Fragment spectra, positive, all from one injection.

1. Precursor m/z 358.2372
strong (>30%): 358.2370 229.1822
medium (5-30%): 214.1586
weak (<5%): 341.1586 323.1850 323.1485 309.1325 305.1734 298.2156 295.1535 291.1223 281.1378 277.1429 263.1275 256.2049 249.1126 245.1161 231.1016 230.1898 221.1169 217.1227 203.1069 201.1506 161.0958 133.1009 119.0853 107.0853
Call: Not annotated. It comes off at 7.2 min.

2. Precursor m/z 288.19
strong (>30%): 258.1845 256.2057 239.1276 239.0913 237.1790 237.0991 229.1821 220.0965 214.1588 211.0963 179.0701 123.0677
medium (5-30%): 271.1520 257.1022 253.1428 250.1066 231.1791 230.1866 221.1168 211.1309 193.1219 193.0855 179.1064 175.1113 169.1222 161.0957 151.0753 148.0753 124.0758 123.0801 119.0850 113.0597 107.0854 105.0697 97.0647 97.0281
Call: Small ions: 169.1222 C10H17O2+, 124.0758 C7H10NO+, 123.0801 C8H11O+, 113.0597 C6H9O2+, 107.0854 C8H11+, 97.0647 C6H9O+, 97.0281 C5H5O2+. It comes off at 7.2 min.

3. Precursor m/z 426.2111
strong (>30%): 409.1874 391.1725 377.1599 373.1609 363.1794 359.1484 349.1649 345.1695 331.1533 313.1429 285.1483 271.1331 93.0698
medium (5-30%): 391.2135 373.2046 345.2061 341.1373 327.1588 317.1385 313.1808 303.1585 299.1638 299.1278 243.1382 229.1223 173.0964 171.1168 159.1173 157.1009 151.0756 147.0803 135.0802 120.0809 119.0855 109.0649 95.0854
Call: Small ions: 171.1168 C13H15+, 157.1009 C12H13+, 151.0756 C9H11O2+, 135.0802 C9H11O+, 120.0809 C8H10N+, 119.0855 C9H11+, 109.0649 C7H9O+, 95.0854 C7H11+, 93.0698 C7H9+. It comes off at 7.2 min.

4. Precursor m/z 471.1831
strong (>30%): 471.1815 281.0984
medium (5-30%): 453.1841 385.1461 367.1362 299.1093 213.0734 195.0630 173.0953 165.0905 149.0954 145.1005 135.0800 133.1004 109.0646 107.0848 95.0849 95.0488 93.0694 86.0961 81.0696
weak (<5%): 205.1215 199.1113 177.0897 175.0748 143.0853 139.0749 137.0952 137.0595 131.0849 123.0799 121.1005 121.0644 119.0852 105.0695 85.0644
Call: Small ions: 149.0954 C10H13O+, 143.0853 C11H11+, 137.0595 C8H9O2+, 135.0800 C9H11O+, 131.0849 C10H11+, 123.0799 C8H11O+, 121.0644 C8H9O+, 119.0852 C9H11+, 109.0646 C7H9O+, 105.0695 C8H9+, 95.0849 C7H11+, 95.0488 C6H7O+, 93.0694 C7H9+, 86.0961 C5H12N+, 85.0644 C5H9O+, 81.0696 C6H9+. It comes off at 7.2 min.

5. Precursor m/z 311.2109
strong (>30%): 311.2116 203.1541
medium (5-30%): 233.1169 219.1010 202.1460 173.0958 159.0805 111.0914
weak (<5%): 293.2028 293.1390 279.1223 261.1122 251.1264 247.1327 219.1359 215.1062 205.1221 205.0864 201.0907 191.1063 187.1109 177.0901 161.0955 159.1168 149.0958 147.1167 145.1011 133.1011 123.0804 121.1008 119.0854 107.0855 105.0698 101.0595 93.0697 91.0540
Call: Small ions: 111.0914 C6H11N2+. It comes off at 7.2 min.

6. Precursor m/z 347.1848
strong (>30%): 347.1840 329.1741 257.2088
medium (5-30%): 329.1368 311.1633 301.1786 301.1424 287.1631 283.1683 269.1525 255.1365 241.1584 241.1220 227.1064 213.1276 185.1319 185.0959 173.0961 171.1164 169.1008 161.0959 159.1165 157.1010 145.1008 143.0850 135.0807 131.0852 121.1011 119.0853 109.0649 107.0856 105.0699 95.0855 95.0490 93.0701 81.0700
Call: Small ions: 171.1164 C13H15+, 169.1008 C13H13+, 159.1165 C12H15+, 157.1010 C12H13+, 143.0850 C11H11+, 135.0807 C9H11O+, 131.0852 C10H11+, 121.1011 C9H13+, 119.0853 C9H11+, 109.0649 C7H9O+, 107.0856 C8H11+, 105.0699 C8H9+, 95.0855 C7H11+, 95.0490 C6H7O+, 93.0701 C7H9+, 81.0700 C6H9+. It comes off at 7.3 min.

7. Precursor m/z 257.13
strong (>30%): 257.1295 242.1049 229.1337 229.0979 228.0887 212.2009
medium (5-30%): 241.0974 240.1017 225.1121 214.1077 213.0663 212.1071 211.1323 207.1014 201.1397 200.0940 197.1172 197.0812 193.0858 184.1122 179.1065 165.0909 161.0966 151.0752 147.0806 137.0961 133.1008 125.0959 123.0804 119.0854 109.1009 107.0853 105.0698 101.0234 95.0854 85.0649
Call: Small ions: 165.0909 C10H13O2+, 151.0752 C9H11O2+, 137.0961 C9H13O+, 133.1008 C10H13+, 125.0959 C8H13O+, 123.0804 C8H11O+, 119.0854 C9H11+, 109.1009 C8H13+, 107.0853 C8H11+, 105.0698 C8H9+, 95.0854 C7H11+, 85.0649 C5H9O+. It comes off at 7.3 min.

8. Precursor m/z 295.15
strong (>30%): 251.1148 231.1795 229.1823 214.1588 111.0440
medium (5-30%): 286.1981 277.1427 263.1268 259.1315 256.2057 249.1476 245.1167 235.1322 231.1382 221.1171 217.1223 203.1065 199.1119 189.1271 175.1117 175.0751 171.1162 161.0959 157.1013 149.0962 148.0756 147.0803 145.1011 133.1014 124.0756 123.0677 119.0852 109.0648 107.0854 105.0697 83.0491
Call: Small ions: 171.1162 C13H15+, 157.1013 C12H13+, 133.1014 C10H13+, 119.0852 C9H11+, 111.0440 C6H7O2+, 109.0648 C7H9O+, 107.0854 C8H11+, 105.0697 C8H9+, 83.0491 C5H7O+. It comes off at 7.3 min.

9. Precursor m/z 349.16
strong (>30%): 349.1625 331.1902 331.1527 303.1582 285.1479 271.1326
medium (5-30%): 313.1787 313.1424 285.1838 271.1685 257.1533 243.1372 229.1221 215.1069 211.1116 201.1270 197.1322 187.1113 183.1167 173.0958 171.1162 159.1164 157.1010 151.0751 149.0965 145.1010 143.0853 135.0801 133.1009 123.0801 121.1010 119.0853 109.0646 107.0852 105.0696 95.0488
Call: Likely calcium adduct ion: CaC14H31NO4S+. Confidence 0.56. It comes off at 7.3 min.

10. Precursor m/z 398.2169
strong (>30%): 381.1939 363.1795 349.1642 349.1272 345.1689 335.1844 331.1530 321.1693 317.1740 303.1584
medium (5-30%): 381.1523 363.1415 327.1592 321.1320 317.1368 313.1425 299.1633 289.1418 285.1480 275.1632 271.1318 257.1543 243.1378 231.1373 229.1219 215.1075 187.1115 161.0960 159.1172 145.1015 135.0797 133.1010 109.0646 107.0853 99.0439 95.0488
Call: Small ions: 133.1010 C10H13+, 109.0646 C7H9O+, 107.0853 C8H11+, 99.0439 C5H7O2+, 95.0488 C6H7O+. It comes off at 7.4 min.

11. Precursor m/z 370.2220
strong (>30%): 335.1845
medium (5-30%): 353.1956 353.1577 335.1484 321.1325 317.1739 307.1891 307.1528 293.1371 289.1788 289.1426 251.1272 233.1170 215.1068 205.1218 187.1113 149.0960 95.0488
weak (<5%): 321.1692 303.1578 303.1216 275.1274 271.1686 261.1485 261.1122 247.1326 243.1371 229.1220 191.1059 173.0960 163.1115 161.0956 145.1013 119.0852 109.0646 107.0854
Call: Small ions: 149.0960 C10H13O+, 95.0488 C6H7O+. It comes off at 7.4 min.

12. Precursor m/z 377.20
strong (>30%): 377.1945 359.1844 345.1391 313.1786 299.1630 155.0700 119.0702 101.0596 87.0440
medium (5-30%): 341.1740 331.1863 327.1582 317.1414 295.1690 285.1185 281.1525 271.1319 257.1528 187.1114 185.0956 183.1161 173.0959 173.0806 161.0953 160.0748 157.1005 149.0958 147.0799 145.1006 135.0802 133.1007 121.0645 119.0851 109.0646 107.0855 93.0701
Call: Small ions: 173.0806 C8H13O4+, 157.1005 C12H13+, 155.0700 C8H11O3+, 149.0958 C10H13O+, 147.0799 C10H11O+, 135.0802 C9H11O+, 133.1007 C10H13+, 121.0645 C8H9O+, 119.0851 C9H11+, 119.0702 C5H11O3+, 109.0646 C7H9O+, 107.0855 C8H11+, 101.0596 C5H9O2+, 93.0701 C7H9+, 87.0440 C4H7O2+. It comes off at 7.4 min.

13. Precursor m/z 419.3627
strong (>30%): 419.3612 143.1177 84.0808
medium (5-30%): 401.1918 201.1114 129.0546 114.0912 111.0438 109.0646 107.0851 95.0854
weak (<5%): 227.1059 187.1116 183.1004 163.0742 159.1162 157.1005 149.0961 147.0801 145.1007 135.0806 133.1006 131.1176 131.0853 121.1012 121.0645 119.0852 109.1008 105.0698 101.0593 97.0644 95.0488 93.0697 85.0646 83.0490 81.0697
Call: Small ions: 143.1177 C7H15N2O+, 129.0546 C6H9O3+, 114.0912 C6H12NO+, 111.0438 C6H7O2+, 109.0646 C7H9O+, 107.0851 C8H11+, 95.0854 C7H11+, 84.0808 C5H10N+. It comes off at 7.5 min.

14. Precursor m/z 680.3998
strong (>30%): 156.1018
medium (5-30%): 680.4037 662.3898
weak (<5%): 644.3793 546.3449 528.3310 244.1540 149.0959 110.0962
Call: Small ions: 156.1018 C8H14NO2+. It comes off at 7.5 min.

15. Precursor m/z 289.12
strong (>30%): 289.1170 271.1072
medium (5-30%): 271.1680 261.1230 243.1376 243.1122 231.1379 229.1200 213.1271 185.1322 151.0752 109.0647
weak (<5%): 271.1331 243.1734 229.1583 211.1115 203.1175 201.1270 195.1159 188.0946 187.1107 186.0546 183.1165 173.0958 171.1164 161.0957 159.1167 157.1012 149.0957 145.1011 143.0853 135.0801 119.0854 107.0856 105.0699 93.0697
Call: Small ions: 171.1164 C13H15+, 159.1167 C12H15+, 157.1012 C12H13+, 151.0752 C9H11O2+, 149.0957 C10H13O+, 143.0853 C11H11+, 135.0801 C9H11O+, 119.0854 C9H11+, 109.0647 C7H9O+, 107.0856 C8H11+, 105.0699 C8H9+, 93.0697 C7H9+. It comes off at 7.6 min.

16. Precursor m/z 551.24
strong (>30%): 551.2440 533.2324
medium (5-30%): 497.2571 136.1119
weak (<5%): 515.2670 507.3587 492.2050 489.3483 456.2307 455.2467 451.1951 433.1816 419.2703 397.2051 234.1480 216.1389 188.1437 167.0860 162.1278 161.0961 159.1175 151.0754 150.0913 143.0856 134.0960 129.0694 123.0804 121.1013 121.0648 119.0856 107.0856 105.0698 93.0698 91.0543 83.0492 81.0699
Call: Small ions: 162.1278 C11H16N+, 151.0754 C9H11O2+, 150.0913 C9H12NO+, 143.0856 C11H11+, 136.1119 C9H14N+, 134.0960 C9H12N+, 129.0694 C10H9+, 123.0804 C8H11O+, 121.1013 C9H13+, 121.0648 C8H9O+, 119.0856 C9H11+, 107.0856 C8H11+, 105.0698 C8H9+, 93.0698 C7H9+, 91.0543 C7H7+, 83.0492 C5H7O+, 81.0699 C6H9+. It comes off at 7.6 min.
